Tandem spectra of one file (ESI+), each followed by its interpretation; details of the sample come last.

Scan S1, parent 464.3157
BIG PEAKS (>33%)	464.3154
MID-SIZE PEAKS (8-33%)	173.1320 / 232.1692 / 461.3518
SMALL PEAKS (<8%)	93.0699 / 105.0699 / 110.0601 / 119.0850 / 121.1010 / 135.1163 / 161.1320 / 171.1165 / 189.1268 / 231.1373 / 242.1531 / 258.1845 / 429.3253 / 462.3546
Ion C30H42NO3+, likely [M+H]+ of C30H41NO3; structure open. It comes off at 997 s.
Annotated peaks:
  93.0699 C7H9+
  105.0699 C8H9+
  110.0601 C6H8NO+
  119.0850 C9H11+
  161.1320 C12H17+
  171.1165 C13H15+
  173.1320 C13H17+
  189.1268 C13H17O+
  231.1373 C15H19O2+
  232.1692 C15H22NO+
  242.1531 C16H20NO+
  258.1845 C17H24NO+
  464.3154 C30H42NO3+ (precursor)

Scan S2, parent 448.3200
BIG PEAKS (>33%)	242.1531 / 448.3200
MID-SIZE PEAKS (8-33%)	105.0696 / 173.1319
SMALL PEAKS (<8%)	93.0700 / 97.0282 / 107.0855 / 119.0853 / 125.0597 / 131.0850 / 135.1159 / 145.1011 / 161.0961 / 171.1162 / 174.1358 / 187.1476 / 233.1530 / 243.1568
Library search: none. Formula candidates: C30H42NO2+ (score 0.69, explains 86%). Assuming C30H42NO2+: peaks explained: 242.1531 C16H20NO+, 233.1530 C15H21O2+, 187.1476 C14H19+, 173.1319 C13H17+, 171.1162 C13H15+, 161.0961 C11H13O+, 145.1011 C11H13+, 131.0850 C10H11+, 125.0597 C7H9O2+, 119.0853 C9H11+, 107.0855 C8H11+, 105.0696 C8H9+, 97.0282 C5H5O2+, 93.0700 C7H9+. It comes off at 999 s.

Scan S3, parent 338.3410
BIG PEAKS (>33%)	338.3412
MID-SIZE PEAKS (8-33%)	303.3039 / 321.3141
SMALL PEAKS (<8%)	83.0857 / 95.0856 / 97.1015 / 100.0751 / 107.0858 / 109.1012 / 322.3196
Ion C22H44NO+, likely [M+H]+ of C22H43NO; structure open. It comes off at 1000 s.
Annotated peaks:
  83.0857 C6H11+
  95.0856 C7H11+
  97.1015 C7H13+
  100.0751 C5H10NO+
  107.0858 C8H11+
  109.1012 C8H13+
  303.3039 C22H39+ (H2O + NH3 lost)
  321.3141 C22H41O+ (NH3 lost)
  338.3412 C22H44NO+ (precursor)

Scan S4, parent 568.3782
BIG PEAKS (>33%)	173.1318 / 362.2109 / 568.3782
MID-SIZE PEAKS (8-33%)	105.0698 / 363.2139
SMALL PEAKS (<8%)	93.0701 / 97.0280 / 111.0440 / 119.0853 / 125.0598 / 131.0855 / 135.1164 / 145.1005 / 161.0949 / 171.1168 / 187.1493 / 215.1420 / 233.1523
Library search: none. Formula: undetermined. Fragments with one fitting formula: 173.1318 C13H17+, 171.1168 C13H15+, 145.1005 C11H13+, 131.0855 C10H11+, 125.0598 C7H9O2+, 119.0853 C9H11+, 111.0440 C6H7O2+, 105.0698 C8H9+, 93.0701 C7H9+. It comes off at 1000 s.

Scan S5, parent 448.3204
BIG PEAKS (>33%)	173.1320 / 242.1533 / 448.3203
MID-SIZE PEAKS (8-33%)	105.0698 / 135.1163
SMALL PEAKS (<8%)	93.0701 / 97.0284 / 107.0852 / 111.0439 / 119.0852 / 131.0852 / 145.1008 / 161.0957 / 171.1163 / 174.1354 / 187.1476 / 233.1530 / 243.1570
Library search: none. Formula candidates: C30H42NO2+ (score 0.85, explains 91%). Assuming C30H42NO2+: assigned ions: 242.1533 C16H20NO+, 233.1530 C15H21O2+, 187.1476 C14H19+, 173.1320 C13H17+, 171.1163 C13H15+, 161.0957 C11H13O+, 145.1008 C11H13+, 131.0852 C10H11+, 119.0852 C9H11+, 111.0439 C6H7O2+, 107.0852 C8H11+, 105.0698 C8H9+, 97.0284 C5H5O2+, 93.0701 C7H9+. It comes off at 1002 s.

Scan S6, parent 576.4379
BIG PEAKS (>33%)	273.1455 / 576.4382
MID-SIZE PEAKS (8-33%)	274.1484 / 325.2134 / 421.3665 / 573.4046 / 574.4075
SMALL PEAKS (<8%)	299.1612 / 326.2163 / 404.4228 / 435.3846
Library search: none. Formula candidates: C31H63NO6P+ (score 0.70, explains 68%). Top candidate: [M+H]+ of C31H62NO6P. Assuming C31H63NO6P+: main product ions: 435.3846 C28H51O3+, 421.3665 C27H49O3+, 325.2134 C15H34O5P+, 299.1612 C12H28O6P+, 273.1455 C10H26O6P+. It comes off at 1004 s.

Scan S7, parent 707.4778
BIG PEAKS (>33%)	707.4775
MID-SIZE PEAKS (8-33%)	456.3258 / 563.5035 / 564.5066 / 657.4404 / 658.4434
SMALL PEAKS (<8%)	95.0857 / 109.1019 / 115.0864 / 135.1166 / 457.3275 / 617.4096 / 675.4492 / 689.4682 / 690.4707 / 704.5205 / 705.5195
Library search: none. Formula: undetermined. Mass differences fit H2O to 689.4682. Fragments with one fitting formula: 115.0864 C5H11N2O+, 95.0857 C7H11+. It comes off at 1004 s.

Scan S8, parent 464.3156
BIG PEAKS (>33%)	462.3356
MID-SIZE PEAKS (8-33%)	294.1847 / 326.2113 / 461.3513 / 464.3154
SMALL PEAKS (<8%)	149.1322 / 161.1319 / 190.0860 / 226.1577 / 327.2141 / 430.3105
Ion formula C30H42NO3+; adduct and structure open. This scan alone may not settle the call. Much of the strong signal is not assigned to this ion. It comes off at 1004 s.

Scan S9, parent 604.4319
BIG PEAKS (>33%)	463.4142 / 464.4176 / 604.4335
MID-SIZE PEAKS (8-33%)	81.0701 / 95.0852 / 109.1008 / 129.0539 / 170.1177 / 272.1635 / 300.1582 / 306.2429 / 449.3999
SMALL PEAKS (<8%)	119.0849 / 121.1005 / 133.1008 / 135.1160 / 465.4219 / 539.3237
Ion formula probably C32H63NO7P+. It comes off at 1005 s.
Annotated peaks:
  81.0701 C6H9+
  95.0852 C7H11+
  109.1008 C8H13+
  119.0849 C9H11+
  129.0539 C6H9O3+
  133.1008 C10H13+
  170.1177 C9H16NO2+
  272.1635 C17H22NO2+
  306.2429 C19H32NO2+
  449.3999 C29H53O3+
  463.4142 C30H55O3+
  604.4335 C32H63NO7P+ (precursor)

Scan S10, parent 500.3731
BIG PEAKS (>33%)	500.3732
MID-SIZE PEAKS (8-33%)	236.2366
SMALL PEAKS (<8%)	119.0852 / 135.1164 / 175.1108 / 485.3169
Ion formula probably C31H50NO4+. It comes off at 1012 s.
Annotated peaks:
  119.0852 C9H11+
  175.1108 C12H15O+
  236.2366 C16H30N+
  500.3732 C31H50NO4+ (precursor)

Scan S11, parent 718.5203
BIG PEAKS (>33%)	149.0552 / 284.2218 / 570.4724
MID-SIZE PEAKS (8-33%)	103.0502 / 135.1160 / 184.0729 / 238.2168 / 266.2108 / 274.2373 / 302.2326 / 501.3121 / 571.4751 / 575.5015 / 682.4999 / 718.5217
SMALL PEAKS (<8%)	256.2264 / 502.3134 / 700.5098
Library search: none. Formula: undetermined. Fragments with one fitting formula: 103.0502 C3H7N2O2+. It comes off at 1016 s.

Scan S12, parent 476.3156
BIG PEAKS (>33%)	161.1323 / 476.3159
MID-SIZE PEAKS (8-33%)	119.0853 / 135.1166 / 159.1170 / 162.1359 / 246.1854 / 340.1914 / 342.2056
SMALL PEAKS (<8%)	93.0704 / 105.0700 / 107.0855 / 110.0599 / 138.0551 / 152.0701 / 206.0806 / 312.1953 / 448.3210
Ion formula probably C31H42NO3+. It comes off at 1024 s.
Annotated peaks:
  93.0704 C7H9+
  105.0700 C8H9+
  107.0855 C8H11+
  110.0599 C6H8NO+
  119.0853 C9H11+
  138.0551 C7H8NO2+
  152.0701 C8H10NO2+
  159.1170 C12H15+
  161.1323 C12H17+
  206.0806 C11H12NO3+
  246.1854 C16H24NO+
  312.1953 C20H26NO2+
  340.1914 C21H26NO3+
  342.2056 C21H28NO3+
  448.3210 C30H42NO2+ (CO lost)
  476.3159 C31H42NO3+ (precursor)

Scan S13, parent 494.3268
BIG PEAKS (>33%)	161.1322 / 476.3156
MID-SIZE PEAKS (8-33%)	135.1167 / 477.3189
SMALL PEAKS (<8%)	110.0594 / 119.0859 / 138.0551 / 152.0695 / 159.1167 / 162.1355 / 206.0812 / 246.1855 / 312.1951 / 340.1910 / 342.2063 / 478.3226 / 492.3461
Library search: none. Formula: undetermined. Fragments with one fitting formula: 161.1322 C12H17+, 159.1167 C12H15+, 138.0551 C7H8NO2+, 119.0859 C9H11+. It comes off at 1024 s.

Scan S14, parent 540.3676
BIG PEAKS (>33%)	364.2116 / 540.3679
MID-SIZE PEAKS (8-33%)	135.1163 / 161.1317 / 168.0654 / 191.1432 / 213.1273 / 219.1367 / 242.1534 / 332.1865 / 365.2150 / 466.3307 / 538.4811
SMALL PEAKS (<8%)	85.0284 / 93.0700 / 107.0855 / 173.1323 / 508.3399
Ion formula probably C33H50NO5+. It comes off at 1027 s.
Annotated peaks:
  85.0284 C4H5O2+
  93.0700 C7H9+
  107.0855 C8H11+
  161.1317 C12H17+
  168.0654 C8H10NO3+
  173.1323 C13H17+
  191.1432 C13H19O+
  213.1273 C15H17O+
  242.1534 C16H20NO+
  332.1865 C19H26NO4+
  364.2116 C20H30NO5+
  466.3307 C30H44NO3+ (C3H6O2 lost)
  508.3399 C32H46NO4+ (CH4O lost)
  540.3679 C33H50NO5+ (precursor)

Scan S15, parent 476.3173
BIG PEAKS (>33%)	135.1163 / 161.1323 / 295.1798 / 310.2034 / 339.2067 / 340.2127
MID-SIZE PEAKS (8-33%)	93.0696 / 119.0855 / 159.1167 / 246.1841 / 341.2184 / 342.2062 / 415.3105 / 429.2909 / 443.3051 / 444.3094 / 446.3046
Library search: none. Formula: undetermined. Fragments with one fitting formula: 161.1323 C12H17+, 159.1167 C12H15+, 119.0855 C9H11+, 93.0696 C7H9+. It comes off at 1028 s.

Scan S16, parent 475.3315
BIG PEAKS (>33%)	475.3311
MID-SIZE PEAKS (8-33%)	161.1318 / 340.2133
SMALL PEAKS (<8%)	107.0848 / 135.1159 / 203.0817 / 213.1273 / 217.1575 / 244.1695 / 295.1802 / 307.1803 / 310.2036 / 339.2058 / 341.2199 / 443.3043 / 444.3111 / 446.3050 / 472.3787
Ion formula probably C31H43N2O2+. It comes off at 1029 s.
Annotated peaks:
  107.0848 C8H11+
  161.1318 C12H17+
  203.0817 C11H11N2O2+
  213.1273 C15H17O+
  244.1695 C16H22NO+
  295.1802 C19H23N2O+
  307.1803 C20H23N2O+
  310.2036 C20H26N2O+•
  339.2058 C21H27N2O2+
  340.2133 C21H28N2O2+•
  443.3043 C30H39N2O+ (CH4O lost)
  446.3050 C30H40NO2+ (CH3N lost)
  475.3311 C31H43N2O2+ (precursor)

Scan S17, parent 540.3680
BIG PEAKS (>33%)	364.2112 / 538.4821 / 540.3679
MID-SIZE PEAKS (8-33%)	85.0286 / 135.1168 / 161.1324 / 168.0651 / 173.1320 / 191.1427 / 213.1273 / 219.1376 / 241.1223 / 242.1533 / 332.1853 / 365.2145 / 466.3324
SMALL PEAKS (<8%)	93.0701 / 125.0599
Ion formula probably C33H50NO5+. It comes off at 1031 s.
Annotated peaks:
  85.0286 C4H5O2+
  93.0701 C7H9+
  125.0599 C7H9O2+
  161.1324 C12H17+
  168.0651 C8H10NO3+
  173.1320 C13H17+
  191.1427 C13H19O+
  213.1273 C15H17O+
  219.1376 C14H19O2+
  241.1223 C16H17O2+
  242.1533 C16H20NO+
  332.1853 C19H26NO4+
  364.2112 C20H30NO5+
  466.3324 C30H44NO3+ (C3H6O2 lost)
  540.3679 C33H50NO5+ (precursor)

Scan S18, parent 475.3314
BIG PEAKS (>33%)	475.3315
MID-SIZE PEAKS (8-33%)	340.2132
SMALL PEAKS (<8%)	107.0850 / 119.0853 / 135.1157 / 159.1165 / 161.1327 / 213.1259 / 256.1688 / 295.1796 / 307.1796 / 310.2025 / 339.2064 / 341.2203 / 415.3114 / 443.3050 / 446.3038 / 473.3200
Ion formula probably C31H43N2O2+. It comes off at 1032 s.
Annotated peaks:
  107.0850 C8H11+
  119.0853 C9H11+
  159.1165 C12H15+
  161.1327 C12H17+
  256.1688 C17H22NO+
  295.1796 C19H23N2O+
  307.1796 C20H23N2O+
  339.2064 C21H27N2O2+
  340.2132 C21H28N2O2+•
  415.3114 C29H39N2+ (C2H4O2 lost)
  443.3050 C30H39N2O+ (CH4O lost)
  446.3038 C30H40NO2+ (CH3N lost)
  475.3315 C31H43N2O2+ (precursor)

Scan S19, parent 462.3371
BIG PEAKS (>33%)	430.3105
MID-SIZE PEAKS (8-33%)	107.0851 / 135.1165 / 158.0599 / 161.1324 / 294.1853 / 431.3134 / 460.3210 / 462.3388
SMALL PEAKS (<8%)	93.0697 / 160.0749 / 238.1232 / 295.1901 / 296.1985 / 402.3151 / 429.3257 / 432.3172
Ion formula probably C31H44NO2+. It comes off at 1043 s.
Annotated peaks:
  93.0697 C7H9+
  107.0851 C8H11+
  158.0599 C10H8NO+
  160.0749 C10H10NO+
  161.1324 C12H17+
  238.1232 C16H16NO+
  294.1853 C20H24NO+
  402.3151 C29H40N+ (C2H4O2 lost)
  430.3105 C30H40NO+ (CH4O lost)
  462.3388 C31H44NO2+ (precursor)

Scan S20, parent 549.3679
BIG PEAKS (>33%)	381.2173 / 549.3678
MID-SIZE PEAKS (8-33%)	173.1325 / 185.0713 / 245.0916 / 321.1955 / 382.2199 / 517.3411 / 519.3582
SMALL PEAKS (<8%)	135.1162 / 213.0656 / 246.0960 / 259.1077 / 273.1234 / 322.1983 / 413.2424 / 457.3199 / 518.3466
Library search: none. Formula candidates: C34H49N2O4+ (score 0.29, explains 77%). Mass differences fit CH2O to 519.3582, CH4O to 517.3411. Fragments with one fitting formula: 173.1325 C13H17+. It comes off at 1047 s.

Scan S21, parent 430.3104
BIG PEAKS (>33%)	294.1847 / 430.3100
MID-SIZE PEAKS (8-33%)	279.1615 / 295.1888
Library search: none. Formula candidates: C30H40NO+ (score 0.72, explains 69%). Top candidate: [M+H]+ of C30H39NO. It comes off at 1048 s.

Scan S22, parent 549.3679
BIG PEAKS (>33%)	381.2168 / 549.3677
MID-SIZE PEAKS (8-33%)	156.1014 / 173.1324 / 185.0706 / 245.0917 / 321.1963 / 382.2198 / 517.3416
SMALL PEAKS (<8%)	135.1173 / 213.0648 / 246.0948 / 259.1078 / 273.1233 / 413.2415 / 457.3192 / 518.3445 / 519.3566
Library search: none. Formula candidates: C34H49N2O4+ (score 0.44, explains 78%). Mass differences fit CH4O to 517.3416. Fragments with one fitting formula: 173.1324 C13H17+. It comes off at 1050 s.

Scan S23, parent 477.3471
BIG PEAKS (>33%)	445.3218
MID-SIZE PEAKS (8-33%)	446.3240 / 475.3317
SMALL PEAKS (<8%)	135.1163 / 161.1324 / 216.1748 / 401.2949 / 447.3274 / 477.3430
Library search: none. Formula: undetermined. Mass differences fit CH4O to 445.3218. Fragments with one fitting formula: 161.1324 C12H17+. It comes off at 1050 s.

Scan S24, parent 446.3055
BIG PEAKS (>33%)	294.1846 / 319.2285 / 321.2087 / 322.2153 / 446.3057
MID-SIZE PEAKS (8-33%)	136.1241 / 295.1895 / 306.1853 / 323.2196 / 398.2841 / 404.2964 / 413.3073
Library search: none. Formula candidates: C30H40NO2+ (score 0.51, explains 81%). Top candidate: [M+H]+ of C30H39NO2. Assuming C30H40NO2+: fragments: 398.2841 C29H36N+, 322.2153 C22H28NO+, 306.1853 C21H24NO+, 294.1846 C20H24NO+. Mass differences fit C2H2O to 404.2964. It comes off at 1052 s.

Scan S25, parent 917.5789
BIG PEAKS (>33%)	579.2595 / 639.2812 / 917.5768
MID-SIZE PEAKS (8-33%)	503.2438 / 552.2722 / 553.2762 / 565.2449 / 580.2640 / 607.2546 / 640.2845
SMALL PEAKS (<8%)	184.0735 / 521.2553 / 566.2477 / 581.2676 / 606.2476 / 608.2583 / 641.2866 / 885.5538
Ion formula probably C56H77N4O7+. It comes off at 1054 s.
Annotated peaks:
  553.2762 C30H39N3O7+•
  565.2449 C33H33N4O5+
  579.2595 C34H35N4O5+
  606.2476 C37H36NO7+
  607.2546 C35H35N4O6+
  639.2812 C36H39N4O7+
  885.5538 C55H73N4O6+ (CH4O lost)
  917.5768 C56H77N4O7+ (precursor)
Chance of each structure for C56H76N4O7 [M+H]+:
  31% C=Cc1c(C)c2cc3nc(c4c5nc(cc6[nH]c(cc1[nH]2)c(C)c6CC)C(C)=C5C(=O)OC4(OC)C(=O)OC)C(CCC(=O)OCC=C(C)CCCC(C)CCCC(C)CCCC(C)C)C3C
  69% something else

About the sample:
Organism: Dysidea (sponge)
Study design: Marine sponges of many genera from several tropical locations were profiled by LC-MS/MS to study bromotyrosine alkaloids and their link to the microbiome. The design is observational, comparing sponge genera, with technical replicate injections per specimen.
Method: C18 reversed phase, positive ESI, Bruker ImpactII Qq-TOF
Material: frozen sponge tissue
Setting: Solomon Islands
Extract: dichloromethane-methanol (1:1)
Dataset: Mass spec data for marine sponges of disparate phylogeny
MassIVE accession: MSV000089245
